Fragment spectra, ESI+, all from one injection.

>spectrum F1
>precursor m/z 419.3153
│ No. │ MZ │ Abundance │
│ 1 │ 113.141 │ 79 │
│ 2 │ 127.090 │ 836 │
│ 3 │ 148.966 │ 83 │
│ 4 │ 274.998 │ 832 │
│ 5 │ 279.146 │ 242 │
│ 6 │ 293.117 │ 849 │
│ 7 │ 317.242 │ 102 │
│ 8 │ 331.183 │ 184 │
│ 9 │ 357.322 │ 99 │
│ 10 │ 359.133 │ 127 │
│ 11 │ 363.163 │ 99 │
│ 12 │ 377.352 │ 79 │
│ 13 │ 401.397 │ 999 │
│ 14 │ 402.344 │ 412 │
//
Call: Ion formula probably C26H43O4+. A better scan would help confirm this. Much of the strong signal is not assigned to this ion. RT 2180 s.

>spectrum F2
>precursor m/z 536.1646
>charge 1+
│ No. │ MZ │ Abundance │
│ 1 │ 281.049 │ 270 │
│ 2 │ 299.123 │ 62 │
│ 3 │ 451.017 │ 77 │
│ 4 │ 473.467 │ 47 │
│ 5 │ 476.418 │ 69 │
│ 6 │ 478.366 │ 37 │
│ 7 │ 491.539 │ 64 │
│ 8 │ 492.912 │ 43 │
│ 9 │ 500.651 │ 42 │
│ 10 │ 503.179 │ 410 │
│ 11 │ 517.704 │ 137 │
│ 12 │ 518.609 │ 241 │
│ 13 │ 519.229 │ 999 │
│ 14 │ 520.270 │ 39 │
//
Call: Reads as siloxane background ion. A better scan would help confirm this. RT 2165 s.

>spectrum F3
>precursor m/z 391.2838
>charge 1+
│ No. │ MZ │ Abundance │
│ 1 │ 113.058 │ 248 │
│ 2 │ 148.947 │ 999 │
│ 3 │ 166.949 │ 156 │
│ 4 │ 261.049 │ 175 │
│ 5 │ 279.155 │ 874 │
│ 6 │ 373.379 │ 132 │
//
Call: Ion formula probably C24H39O4+. A better scan would help confirm this. Much of the strong signal is not assigned to this ion. RT 2257 s.

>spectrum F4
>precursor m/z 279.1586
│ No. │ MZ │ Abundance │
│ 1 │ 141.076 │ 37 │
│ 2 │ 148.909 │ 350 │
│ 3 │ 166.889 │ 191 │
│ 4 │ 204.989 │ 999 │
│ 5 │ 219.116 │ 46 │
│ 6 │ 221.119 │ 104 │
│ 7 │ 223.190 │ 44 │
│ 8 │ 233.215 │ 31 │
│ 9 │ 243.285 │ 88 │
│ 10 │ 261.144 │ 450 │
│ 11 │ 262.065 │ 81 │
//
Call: Composition C16H23O4+; not identified further. A better scan would help confirm this. RT 2224 s.

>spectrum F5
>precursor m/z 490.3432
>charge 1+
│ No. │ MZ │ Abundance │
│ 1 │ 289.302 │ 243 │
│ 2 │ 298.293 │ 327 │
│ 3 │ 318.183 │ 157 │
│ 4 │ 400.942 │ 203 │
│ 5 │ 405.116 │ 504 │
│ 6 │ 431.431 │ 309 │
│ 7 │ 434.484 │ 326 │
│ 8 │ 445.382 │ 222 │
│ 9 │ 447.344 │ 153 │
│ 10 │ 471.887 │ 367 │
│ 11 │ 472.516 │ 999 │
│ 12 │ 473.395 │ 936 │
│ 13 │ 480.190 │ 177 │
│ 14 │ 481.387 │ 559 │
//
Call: Ion formula probably C29H49NO3P+. This ion alone may not settle the call. RT 2210 s.

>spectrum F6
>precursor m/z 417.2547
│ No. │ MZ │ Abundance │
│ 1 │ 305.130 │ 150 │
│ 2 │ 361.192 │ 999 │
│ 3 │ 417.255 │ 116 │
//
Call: Precursor loses C4H8 to 361.192. Ion C25H38O3P+, likely [M+H]+ of C25H37O3P; structure open. Likely class: Benzene and substituted derivatives. A better scan would help confirm this. RT 2206 s.
Ranked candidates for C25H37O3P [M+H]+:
  CC(C)(C)c1ccc(OP(C)(=O)Oc2ccc(C(C)(C)C)cc2C(C)(C)C)cc1 (in silico): 6%
  Cc1ccc(OP(O)Oc2ccc(C(C)(C)C)cc2C(C)(C)C)c(C(C)(C)C)c1: 4%
  Cc1cc(C(C)(C)C)ccc1OP(O)Oc1ccc(C(C)(C)C)cc1C(C)(C)C: 3%
  something else: 87%

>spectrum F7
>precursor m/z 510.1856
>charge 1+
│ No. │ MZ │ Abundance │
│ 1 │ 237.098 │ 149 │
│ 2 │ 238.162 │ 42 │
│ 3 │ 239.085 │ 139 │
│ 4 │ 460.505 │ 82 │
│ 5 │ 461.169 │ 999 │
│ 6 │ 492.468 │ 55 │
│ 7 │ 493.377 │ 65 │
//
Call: Ranked ion formulas (unconfirmed): C26H28N3O8+ 0.11. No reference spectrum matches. RT 2261 s.

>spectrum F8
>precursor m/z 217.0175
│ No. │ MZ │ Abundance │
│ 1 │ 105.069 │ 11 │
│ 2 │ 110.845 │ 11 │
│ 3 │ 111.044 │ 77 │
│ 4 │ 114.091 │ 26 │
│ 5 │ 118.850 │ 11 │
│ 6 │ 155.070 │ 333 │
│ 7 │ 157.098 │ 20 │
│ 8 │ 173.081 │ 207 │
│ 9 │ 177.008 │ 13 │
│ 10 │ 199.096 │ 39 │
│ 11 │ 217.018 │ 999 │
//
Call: By mass alone: 111.044 C6H7O2+. No formula scored well. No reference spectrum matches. RT 2108 s.

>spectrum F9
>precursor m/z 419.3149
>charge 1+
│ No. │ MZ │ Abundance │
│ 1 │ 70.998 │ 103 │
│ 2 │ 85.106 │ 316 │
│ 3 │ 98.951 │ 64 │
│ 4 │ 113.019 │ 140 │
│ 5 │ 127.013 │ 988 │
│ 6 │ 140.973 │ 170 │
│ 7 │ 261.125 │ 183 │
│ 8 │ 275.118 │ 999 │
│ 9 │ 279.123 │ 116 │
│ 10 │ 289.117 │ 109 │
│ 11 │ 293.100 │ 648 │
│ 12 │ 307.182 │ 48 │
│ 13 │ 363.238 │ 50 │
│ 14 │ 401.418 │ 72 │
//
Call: Composition C26H43O4+; not identified further. A better scan would help confirm this. Much of the strong signal is not assigned to this ion. RT 2240 s.

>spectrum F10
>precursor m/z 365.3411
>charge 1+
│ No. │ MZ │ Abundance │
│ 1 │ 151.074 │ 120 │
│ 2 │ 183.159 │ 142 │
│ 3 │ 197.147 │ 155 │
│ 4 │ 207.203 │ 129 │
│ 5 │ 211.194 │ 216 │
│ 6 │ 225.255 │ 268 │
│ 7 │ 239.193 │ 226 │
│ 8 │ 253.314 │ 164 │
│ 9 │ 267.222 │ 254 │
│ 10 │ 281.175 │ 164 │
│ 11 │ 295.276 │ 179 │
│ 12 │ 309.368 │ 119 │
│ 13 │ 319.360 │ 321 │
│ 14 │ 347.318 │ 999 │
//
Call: Composition C24H45O2+; not identified further. A better scan would help confirm this. Much of the strong signal is not assigned to this ion. RT 2218 s.

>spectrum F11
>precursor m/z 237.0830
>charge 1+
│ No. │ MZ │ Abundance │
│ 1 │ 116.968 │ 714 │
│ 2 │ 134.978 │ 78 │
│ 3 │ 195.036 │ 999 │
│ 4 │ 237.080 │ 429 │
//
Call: Reads as calcium adduct ion (CaC8H21O3S+). RT 2265 s.

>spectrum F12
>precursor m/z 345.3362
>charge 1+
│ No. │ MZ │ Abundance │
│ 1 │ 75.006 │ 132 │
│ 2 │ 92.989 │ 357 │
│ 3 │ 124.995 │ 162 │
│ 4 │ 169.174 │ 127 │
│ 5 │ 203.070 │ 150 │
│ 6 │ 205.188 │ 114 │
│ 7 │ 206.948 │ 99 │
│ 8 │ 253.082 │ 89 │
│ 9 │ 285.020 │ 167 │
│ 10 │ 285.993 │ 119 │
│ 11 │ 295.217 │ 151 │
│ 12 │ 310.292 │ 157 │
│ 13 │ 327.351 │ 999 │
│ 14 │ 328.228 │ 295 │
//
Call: Ion formula probably C21H45O3+. A better scan would help confirm this. RT 2162 s.

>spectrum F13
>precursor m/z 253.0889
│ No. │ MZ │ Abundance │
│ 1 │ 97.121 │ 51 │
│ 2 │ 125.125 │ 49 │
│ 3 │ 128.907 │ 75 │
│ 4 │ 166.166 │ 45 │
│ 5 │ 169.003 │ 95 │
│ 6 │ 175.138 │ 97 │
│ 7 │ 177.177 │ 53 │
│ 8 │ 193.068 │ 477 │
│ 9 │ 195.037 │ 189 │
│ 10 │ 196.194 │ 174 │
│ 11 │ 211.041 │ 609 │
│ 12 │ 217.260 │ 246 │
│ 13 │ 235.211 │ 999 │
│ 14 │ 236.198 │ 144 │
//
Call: Precursor loses C3H6 to 211.041, C2H4O2 to 193.068. No formula scored well. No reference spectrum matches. RT 2199 s.

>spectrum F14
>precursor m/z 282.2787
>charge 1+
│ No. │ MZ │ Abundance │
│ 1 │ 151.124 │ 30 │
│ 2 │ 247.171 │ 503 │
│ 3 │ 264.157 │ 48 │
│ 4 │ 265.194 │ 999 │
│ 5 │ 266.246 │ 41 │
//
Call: Ion formula probably C18H36NO+. Much of the strong signal is not assigned to this ion. RT 2150 s.

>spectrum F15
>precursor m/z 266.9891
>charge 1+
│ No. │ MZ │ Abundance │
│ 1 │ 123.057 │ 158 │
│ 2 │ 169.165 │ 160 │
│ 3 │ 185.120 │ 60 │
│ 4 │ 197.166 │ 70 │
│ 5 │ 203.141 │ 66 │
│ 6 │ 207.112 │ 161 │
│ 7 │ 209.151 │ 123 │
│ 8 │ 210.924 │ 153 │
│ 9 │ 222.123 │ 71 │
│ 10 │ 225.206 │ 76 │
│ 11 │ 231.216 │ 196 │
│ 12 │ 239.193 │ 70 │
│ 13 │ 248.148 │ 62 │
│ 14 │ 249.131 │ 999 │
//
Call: Reads as inorganic or metal-containing ion. A better scan would help confirm this. RT 2170 s.

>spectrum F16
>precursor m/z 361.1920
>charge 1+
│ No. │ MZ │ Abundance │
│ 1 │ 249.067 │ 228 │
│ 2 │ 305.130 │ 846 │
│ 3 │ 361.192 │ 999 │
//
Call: Precursor loses C4H8 to 305.130. Fragment formulas: 305.130 C17H22O3P+, 249.067 C13H14O3P+. Ion formula probably C21H30O3P+. RT 2204 s.
Ranked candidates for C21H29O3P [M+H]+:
  CC(C)(C)c1ccc(OP(C)(=O)Oc2ccc(C(C)(C)C)cc2)cc1: 19%
  CC(C)(C)c1ccccc1OP(C)(=O)Oc1ccccc1C(C)(C)C (in silico): 3%
  something else: 78%

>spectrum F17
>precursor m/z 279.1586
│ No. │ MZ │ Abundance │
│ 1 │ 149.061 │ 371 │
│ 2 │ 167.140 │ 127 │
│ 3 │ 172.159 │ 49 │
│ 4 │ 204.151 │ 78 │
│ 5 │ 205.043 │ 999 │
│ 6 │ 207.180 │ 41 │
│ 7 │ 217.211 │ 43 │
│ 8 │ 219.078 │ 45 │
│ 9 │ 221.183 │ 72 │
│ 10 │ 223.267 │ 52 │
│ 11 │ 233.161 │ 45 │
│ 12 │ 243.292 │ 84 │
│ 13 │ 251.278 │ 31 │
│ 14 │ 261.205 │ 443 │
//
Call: Composition C16H23O4+; not identified further. A better scan would help confirm this. Much of the strong signal is not assigned to this ion. RT 2158 s.

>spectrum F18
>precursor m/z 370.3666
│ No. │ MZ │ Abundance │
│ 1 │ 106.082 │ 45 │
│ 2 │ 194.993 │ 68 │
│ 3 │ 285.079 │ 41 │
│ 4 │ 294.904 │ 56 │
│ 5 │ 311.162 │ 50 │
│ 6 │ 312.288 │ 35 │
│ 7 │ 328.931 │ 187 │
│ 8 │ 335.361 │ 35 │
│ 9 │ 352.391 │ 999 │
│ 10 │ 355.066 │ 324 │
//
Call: Composition C23H48NO2+; not identified further. A better scan would help confirm this. Much of the strong signal is not assigned to this ion. RT 2182 s.

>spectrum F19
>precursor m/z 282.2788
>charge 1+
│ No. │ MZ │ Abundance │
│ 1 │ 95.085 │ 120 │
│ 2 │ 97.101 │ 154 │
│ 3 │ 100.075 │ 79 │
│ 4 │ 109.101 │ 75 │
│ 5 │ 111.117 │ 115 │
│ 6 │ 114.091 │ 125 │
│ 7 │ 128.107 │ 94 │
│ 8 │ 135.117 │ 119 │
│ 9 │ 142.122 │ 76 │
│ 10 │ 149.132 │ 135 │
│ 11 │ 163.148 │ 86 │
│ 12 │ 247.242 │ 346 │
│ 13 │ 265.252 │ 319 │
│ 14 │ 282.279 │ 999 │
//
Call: Precursor loses NH3 to 265.252, H2O + NH3 to 247.242. A weak lead: FA 18:1 amide, C18H35NO, [M+H]+. RT 2214 s.

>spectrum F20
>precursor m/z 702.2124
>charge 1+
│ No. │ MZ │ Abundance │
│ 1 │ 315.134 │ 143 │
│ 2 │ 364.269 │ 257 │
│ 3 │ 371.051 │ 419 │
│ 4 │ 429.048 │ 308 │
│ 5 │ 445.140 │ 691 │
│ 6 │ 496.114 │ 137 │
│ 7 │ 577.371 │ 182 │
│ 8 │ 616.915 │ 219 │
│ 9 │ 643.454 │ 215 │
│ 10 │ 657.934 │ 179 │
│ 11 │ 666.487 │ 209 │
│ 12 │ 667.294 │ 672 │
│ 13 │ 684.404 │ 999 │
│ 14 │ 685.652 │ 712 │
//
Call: Reads as siloxane background ion. A better scan would help confirm this. RT 2232 s.

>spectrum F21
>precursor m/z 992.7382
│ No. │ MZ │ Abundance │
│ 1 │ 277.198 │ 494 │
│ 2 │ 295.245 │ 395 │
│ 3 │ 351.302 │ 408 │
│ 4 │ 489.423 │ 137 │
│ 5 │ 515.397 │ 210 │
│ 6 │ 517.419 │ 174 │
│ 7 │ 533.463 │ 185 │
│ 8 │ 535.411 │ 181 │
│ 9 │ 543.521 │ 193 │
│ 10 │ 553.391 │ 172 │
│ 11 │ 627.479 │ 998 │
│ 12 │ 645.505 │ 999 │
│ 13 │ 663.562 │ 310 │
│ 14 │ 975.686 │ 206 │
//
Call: Ion formula probably C57H102NO12+. A better scan would help confirm this. RT 2187 s.

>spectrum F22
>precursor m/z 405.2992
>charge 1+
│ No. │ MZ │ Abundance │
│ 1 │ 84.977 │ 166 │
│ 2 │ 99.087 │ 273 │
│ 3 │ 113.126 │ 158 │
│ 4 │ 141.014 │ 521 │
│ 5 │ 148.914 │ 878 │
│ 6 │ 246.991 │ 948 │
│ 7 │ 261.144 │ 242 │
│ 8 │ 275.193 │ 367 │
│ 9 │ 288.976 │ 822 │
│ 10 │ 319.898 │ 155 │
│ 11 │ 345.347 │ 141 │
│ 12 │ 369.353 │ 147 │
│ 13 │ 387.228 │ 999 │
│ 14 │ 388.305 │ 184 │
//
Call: Ion formula probably C25H41O4+. A better scan would help confirm this. Much of the strong signal is not assigned to this ion. RT 2160 s.

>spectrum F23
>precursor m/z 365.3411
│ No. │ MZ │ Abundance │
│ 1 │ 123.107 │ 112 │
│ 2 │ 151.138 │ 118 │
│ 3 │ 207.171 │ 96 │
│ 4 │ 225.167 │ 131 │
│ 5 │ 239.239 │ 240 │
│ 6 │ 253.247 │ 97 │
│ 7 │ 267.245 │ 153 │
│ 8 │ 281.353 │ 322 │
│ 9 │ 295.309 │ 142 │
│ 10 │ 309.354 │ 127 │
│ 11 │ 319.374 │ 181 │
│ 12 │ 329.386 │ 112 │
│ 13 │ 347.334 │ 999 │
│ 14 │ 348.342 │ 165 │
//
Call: Composition C24H45O2+; not identified further. A better scan would help confirm this. RT 2147 s.

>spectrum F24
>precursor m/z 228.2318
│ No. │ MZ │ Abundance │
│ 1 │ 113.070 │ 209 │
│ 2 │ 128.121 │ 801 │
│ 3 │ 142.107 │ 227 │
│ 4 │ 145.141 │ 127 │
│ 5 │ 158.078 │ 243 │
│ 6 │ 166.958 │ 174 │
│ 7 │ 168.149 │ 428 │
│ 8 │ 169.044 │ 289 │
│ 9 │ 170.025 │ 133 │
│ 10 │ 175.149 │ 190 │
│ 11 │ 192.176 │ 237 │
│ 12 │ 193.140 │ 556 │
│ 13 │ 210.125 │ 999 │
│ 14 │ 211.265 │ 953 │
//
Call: Ion formula probably C14H30NO+. RT 2133 s.

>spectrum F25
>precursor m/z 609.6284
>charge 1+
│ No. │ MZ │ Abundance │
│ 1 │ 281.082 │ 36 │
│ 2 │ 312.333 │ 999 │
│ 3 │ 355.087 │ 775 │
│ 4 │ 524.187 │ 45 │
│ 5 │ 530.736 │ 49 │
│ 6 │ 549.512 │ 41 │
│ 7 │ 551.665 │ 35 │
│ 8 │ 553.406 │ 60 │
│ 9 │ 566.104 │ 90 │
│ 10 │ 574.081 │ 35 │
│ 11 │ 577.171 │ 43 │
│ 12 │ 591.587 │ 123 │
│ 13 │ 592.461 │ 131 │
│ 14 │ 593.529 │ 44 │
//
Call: Reads as siloxane background ion. A better scan would help confirm this. RT 2110 s.

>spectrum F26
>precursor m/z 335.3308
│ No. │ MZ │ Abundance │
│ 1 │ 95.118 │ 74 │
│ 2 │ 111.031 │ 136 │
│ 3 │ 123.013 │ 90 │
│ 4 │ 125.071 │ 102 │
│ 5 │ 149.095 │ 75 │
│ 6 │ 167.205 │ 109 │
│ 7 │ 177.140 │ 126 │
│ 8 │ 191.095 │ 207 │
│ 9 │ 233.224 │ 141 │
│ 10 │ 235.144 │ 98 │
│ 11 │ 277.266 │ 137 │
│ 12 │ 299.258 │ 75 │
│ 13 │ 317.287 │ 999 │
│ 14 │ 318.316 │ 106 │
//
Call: Ion formula probably C23H43O+. A better scan would help confirm this. Much of the strong signal is not assigned to this ion. RT 2189 s.

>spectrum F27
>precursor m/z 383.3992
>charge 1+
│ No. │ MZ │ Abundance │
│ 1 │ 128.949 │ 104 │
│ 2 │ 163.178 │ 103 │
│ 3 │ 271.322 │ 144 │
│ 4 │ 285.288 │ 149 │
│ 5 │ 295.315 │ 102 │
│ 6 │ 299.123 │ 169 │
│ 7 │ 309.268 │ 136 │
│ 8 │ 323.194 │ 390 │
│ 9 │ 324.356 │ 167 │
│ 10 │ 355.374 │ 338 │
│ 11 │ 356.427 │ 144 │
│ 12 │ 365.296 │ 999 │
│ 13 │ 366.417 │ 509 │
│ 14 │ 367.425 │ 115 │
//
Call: Ion formula probably C24H51N2O+. A better scan would help confirm this. RT 2255 s.

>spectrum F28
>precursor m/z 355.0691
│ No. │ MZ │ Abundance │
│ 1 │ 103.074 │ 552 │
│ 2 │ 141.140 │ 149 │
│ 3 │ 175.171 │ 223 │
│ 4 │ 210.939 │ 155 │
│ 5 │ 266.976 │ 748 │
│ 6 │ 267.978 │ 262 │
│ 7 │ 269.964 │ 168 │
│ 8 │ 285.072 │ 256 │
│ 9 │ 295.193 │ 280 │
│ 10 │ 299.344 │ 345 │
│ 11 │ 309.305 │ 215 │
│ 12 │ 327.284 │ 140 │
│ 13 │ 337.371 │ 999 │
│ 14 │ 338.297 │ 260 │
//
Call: Reads as siloxane background ion. A better scan would help confirm this. RT 2102 s.

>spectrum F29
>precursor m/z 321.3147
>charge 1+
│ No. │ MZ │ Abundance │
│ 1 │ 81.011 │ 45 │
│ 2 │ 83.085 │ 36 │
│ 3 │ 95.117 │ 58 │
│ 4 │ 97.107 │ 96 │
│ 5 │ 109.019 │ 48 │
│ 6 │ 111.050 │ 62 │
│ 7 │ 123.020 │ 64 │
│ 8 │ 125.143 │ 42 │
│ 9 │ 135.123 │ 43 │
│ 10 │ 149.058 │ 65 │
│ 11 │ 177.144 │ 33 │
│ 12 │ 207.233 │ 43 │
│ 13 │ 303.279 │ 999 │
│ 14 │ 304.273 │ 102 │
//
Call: Composition C22H41O+; not identified further. A better scan would help confirm this. Much of the strong signal is not assigned to this ion. RT 2250 s.

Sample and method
Sample origin: Homo sapiens
Mass spectrometer: LTQ Orbitrap Velos
Run details: time: 0 hours; material: Calu-3 2B4 cells; treatment: mock infection; method: lipidomics, positive mode
Study: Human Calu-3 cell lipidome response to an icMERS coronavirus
